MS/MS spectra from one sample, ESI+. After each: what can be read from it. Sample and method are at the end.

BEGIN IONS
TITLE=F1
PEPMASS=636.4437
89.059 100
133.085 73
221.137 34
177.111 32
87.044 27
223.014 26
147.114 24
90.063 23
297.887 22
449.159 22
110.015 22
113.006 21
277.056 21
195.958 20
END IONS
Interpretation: No formula scored well. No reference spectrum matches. tR 0.5 min. Collision energy 35.

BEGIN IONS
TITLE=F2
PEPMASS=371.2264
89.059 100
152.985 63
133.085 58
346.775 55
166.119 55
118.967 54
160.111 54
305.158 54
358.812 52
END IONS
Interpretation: Tentative composition C16H35O9+. Much of the strong signal is not assigned to this ion. tR 0.5 min. Collision energy 35.

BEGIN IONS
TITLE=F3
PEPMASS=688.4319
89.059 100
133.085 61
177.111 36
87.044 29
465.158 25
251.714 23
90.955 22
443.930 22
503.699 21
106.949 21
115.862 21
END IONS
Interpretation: No formula scored well. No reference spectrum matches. The spectrum may be mixed. tR 0.3 min. Collision energy 35.

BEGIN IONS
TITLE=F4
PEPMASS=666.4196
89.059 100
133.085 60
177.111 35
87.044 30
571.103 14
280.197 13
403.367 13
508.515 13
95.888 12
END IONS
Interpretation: No formula scored well. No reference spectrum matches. The spectrum may be mixed. tR 0.3 min. Collision energy 35.

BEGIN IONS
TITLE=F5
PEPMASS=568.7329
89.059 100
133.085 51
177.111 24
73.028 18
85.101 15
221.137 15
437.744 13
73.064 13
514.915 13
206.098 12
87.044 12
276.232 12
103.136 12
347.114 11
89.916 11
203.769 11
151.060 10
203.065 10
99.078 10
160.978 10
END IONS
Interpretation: No formula scored well. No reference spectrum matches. The spectrum may be mixed. tR 0.5 min. Collision energy 35.

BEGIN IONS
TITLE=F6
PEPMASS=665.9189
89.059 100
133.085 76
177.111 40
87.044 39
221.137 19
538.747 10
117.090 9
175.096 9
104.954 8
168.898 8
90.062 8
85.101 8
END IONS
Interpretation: Candidate ion formulas, none certain: C14H19BrCl2N3O18+ (71% of fragment height). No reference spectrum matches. The spectrum may be mixed. tR 0.6 min. Collision energy 35.

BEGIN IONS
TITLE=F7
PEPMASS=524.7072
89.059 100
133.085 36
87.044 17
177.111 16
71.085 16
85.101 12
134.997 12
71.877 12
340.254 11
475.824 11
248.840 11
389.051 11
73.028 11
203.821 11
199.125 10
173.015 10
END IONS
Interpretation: No formula scored well. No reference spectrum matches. The spectrum may be mixed. tR 0.2 min. Collision energy 35.

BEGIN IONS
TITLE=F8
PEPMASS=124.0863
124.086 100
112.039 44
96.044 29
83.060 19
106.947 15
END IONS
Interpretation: Tentative composition C6H10N3+. The call may need more than this one scan. The spectrum may be mixed. tR 0.4 min. Collision energy 35.

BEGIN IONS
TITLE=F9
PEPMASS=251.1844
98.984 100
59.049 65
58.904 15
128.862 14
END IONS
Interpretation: Tentative composition C12H27O5+. This scan alone may not settle the call. Much of the strong signal is not assigned to this ion. The spectrum may be mixed. tR 0.5 min. Collision energy 35.

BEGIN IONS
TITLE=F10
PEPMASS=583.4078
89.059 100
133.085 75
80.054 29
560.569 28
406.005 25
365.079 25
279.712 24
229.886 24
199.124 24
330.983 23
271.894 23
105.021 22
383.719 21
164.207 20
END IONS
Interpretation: No formula scored well. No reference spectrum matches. The spectrum may be mixed. tR 0.4 min. Collision energy 35.

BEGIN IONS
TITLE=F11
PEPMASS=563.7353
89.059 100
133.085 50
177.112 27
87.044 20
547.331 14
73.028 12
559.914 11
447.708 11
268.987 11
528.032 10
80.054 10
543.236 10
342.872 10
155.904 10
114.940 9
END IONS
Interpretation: No formula scored well. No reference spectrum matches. The spectrum may be mixed. tR 0.2 min. Collision energy 35.

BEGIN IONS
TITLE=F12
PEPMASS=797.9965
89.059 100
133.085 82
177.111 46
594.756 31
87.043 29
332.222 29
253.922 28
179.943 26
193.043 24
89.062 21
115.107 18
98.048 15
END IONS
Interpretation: No formula scored well. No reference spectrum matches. tR 0.5 min. Collision energy 35.

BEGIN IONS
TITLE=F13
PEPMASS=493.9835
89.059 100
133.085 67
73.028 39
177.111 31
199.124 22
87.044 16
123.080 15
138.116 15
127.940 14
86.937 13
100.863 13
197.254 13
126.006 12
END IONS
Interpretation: No formula scored well. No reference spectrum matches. The spectrum may be mixed. tR 0.3 min. Collision energy 35.

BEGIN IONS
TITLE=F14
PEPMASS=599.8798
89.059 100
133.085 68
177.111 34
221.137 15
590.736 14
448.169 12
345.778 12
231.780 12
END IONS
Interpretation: No formula scored well. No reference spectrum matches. The spectrum may be mixed. tR 0.4 min. Collision energy 35.

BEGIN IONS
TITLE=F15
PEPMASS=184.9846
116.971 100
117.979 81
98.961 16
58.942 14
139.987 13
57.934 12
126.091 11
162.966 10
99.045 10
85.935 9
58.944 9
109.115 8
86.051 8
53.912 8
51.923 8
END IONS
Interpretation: Reads as inorganic or metal-containing ion. tR 0.4 min. Collision energy 35.

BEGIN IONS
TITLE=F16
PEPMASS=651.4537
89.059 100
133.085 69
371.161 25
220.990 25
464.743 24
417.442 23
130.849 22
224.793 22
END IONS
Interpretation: No formula scored well. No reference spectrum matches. The spectrum may be mixed. tR 0.4 min. Collision energy 35.

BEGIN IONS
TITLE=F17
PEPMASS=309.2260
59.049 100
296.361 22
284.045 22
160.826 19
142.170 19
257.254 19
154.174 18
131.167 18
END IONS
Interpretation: [M+H]+ of C15H32O6; a weak lead is PPG (5), CC(O)COC(C)COC(C)COC(C)COC(C)CO or something close to it. Much of the strong signal is not assigned to this ion. tR 0.5 min. Collision energy 35.

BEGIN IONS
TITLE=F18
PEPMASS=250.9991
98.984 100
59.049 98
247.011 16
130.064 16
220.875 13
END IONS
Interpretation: Tentative composition C6H14Cl2O4P+. tR 0.2 min. Collision energy 35.
Peaks: m/z 59.049 C3H7O+
Candidates for C6H13Cl2O4P [M+H]+, with the chance of each: Bis-(1-chloro-2-propyl) phosphate, CC(CCl)OP(=O)(O)OC(C)CCl, p=0.23 | not listed, p=0.77

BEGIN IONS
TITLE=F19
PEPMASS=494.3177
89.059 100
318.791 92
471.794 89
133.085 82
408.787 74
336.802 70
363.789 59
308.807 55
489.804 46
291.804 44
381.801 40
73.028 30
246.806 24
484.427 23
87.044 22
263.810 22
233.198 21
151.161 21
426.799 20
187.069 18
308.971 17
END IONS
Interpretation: No formula scored well. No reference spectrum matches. The spectrum may be mixed. tR 0.6 min. Collision energy 35.

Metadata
Organism or sample type: Homo sapiens
Mass spectrometer: Obitrap ID-X Tribrid
Method: HILIC, positive ESI, metabolomics
Material: tibial bone
Decomposition stage: Skeletonised
Clinical group: deceased body donor
Time: 219 days post-mortem
Dataset: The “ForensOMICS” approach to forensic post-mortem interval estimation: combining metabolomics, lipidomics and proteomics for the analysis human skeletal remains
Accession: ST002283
